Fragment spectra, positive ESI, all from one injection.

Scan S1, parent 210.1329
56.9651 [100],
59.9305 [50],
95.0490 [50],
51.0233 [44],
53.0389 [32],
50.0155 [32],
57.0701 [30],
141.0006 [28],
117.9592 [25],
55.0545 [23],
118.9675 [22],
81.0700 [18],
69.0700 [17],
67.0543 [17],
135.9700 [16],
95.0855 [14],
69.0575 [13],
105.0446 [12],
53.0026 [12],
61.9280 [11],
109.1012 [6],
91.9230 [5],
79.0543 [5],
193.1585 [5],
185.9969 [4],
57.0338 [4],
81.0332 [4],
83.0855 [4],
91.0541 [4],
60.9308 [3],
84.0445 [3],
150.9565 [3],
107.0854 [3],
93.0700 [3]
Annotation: Fragments with one fitting formula: 109.1012 C8H13+, 105.0446 C6H5N2+, 95.0855 C7H11+, 81.0700 C6H9+, 69.0700 C5H9+, 67.0543 C5H7+, 57.0701 C4H9+, 55.0545 C4H7+, 53.0389 C4H5+, 51.0233 C4H3+. No confident formula. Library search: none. Elutes at 835 s.

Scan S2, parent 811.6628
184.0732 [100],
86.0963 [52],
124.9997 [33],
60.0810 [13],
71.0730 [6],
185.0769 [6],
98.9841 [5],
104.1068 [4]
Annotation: Likely the lipid SM 42:3;O2 (C47H91N2O6P, [M+H]+). Elutes at 836 s.
Peak assignments: 184.0732 C5H15NO4P+ | 124.9997 C2H6O4P+ | 98.9841 H4O4P+ | 86.0963 C5H12N+ | 60.0810 C3H10N+

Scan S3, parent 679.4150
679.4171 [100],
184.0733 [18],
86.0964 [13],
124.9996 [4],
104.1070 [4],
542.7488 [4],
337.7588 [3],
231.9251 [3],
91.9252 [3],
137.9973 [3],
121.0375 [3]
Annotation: Fragments with one fitting formula: 104.1070 C5H14NO+, 86.0964 C5H12N+. Commonly read as 104.1070 (choline), though other structures fit. No confident formula. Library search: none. Elutes at 885 s.

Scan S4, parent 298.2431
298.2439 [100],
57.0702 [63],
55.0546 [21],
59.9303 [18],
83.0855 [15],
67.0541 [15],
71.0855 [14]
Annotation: Fragments with one fitting formula: 83.0855 C6H11+, 71.0855 C5H11+, 67.0541 C5H7+, 57.0702 C4H9+, 55.0546 C4H7+. No confident formula. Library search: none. Elutes at 887 s.

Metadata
Organism: Homo sapiens
Acquired on: Q Exactive
Material: plasma
Clinical group: first episode psychosis
Dataset: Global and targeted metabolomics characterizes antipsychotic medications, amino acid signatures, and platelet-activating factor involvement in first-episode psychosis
